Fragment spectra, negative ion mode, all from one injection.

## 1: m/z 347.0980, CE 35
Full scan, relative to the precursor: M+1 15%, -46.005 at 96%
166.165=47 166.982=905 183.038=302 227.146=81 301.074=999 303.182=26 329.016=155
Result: Tentative composition C14H19O10-. This ion alone may not settle the call. Some main peaks are unassigned, so the spectrum may be mixed. Eluted at 1755 s.

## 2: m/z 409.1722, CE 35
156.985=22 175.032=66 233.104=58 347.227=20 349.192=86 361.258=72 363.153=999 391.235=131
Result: Tentative composition C17H29O11-. A better scan would help confirm this. Some main peaks are unassigned, so the spectrum may be mixed. The spectrum may be mixed. Eluted at 1783 s.

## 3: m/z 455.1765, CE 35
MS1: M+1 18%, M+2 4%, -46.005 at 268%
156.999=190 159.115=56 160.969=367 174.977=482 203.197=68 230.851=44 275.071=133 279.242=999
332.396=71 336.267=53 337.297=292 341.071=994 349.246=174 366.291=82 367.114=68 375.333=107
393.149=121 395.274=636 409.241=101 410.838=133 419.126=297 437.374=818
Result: Tentative composition C18H31O13-. This ion alone may not settle the call. Some main peaks are unassigned, so the spectrum may be mixed. Eluted at 1752 s.

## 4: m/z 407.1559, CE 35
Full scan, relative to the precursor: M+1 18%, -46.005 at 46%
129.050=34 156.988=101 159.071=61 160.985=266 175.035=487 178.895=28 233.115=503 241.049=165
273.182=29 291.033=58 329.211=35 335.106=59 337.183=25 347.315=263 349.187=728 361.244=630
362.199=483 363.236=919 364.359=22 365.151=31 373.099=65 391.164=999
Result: Tentative composition C17H27O11-. A better scan would help confirm this. Some main peaks are unassigned, so the spectrum may be mixed. Eluted at 1792 s.

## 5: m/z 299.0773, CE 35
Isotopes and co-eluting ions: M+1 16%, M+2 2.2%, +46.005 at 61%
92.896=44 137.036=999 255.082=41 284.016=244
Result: Tentative composition C13H15O8-. A better scan would help confirm this. Some main peaks are unassigned, so the spectrum may be mixed. Eluted at 1797 s.

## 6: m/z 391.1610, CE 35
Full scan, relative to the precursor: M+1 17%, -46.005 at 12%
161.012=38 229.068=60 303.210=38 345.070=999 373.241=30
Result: Tentative composition C17H27O10-. This ion alone may not settle the call. Some main peaks are unassigned, so the spectrum may be mixed. Eluted at 1759 s.

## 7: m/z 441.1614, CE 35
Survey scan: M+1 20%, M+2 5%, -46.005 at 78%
227.040=26 395.156=999(C16H27O11-) 397.121=37 423.370=59
Result: Tentative composition C17H29O13-. Estimated probability 0.82. Eluted at 1645 s.

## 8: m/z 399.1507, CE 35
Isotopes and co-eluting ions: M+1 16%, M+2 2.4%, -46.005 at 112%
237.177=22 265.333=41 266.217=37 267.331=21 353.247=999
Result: Tentative composition C15H27O12-. This ion alone may not settle the call. Some main peaks are unassigned, so the spectrum may be mixed. Eluted at 1748 s.

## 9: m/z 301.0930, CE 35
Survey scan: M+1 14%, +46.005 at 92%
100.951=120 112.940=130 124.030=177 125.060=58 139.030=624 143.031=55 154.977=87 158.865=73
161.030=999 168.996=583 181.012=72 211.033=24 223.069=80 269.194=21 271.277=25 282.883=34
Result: Tentative composition C13H17O8-. A better scan would help confirm this. Some main peaks are unassigned, so the spectrum may be mixed. Eluted at 1760 s.

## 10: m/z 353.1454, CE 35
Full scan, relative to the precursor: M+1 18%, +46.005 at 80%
113.018=21 161.115=89 221.067=999(C8H13O7-)
Result: Tentative composition C14H25O10-. Estimated probability 0.66. Eluted at 1745 s.

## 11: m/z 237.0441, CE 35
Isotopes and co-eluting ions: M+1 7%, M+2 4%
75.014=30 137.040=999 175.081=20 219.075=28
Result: Formula candidates: C11H10ClN2O2- (score 0.15, explains 70%). Eluted at 1670 s.

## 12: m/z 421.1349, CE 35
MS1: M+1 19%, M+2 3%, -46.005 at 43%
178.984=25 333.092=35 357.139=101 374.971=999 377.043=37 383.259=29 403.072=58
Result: Tentative composition C17H25O12-. This ion alone may not settle the call. Some main peaks are unassigned, so the spectrum may be mixed. Eluted at 1634 s.

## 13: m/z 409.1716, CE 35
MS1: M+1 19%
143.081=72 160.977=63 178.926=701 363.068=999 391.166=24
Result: Tentative composition C17H29O11-. A better scan would help confirm this. Some main peaks are unassigned, so the spectrum may be mixed. Eluted at 1707 s.

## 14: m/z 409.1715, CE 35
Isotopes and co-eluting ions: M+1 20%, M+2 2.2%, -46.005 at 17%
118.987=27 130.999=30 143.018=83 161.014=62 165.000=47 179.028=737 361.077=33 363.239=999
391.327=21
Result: Tentative composition C17H29O11-. A better scan would help confirm this. Some main peaks are unassigned, so the spectrum may be mixed. Eluted at 1730 s.

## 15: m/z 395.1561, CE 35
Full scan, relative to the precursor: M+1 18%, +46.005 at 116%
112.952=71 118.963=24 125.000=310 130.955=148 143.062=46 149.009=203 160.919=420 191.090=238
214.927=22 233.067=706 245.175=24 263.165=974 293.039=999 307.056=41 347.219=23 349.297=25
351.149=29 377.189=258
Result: Tentative composition C16H27O11-. A better scan would help confirm this. Some main peaks are unassigned, so the spectrum may be mixed. Eluted at 1674 s.

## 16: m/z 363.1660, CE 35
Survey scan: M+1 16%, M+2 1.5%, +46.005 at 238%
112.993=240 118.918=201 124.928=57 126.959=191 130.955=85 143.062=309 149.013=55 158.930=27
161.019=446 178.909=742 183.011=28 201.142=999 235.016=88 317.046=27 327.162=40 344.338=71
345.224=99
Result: Tentative composition C16H27O9-. This ion alone may not settle the call. Some main peaks are unassigned, so the spectrum may be mixed. Eluted at 1744 s.

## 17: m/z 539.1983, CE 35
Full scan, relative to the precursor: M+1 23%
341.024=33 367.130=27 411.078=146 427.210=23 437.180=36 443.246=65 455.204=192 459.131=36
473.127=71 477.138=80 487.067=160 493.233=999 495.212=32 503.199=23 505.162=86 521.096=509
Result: Tentative composition C22H35O15-. A better scan would help confirm this. Some main peaks are unassigned, so the spectrum may be mixed. Eluted at 1707 s.

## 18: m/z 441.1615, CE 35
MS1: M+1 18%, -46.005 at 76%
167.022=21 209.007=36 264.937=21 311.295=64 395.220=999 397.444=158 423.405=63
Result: Tentative composition C17H29O13-. This ion alone may not settle the call. Some main peaks are unassigned, so the spectrum may be mixed. Eluted at 1676 s.

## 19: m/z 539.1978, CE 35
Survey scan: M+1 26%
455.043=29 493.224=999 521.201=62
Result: Tentative composition C22H35O15-. A better scan would help confirm this. Some main peaks are unassigned, so the spectrum may be mixed. Eluted at 1735 s.

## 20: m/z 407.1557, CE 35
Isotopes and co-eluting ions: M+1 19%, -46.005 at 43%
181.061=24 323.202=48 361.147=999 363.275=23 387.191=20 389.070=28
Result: Tentative composition C17H27O11-. Eluted at 1714 s.

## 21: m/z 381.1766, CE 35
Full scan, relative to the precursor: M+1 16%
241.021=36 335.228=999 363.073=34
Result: Tentative composition C16H29O10-. A better scan would help confirm this. Some main peaks are unassigned, so the spectrum may be mixed. Eluted at 1741 s.

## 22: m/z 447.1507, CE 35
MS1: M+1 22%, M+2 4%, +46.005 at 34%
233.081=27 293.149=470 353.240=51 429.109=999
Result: Tentative composition C19H27O12-. This ion alone may not settle the call. Some main peaks are unassigned, so the spectrum may be mixed. Eluted at 1725 s.

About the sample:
Listed for the study as a whole: Petroselinum crispum, blank sample
Mass spectrometer: LTQ-FT (Thermo Fisher Scientific)
This injection: organism: Petroselinum crispum; cultivar: Paramount; tissue: shoot; treatment: greenhouse grown, 15N labeled
Study: LC-MS analysis of parsley
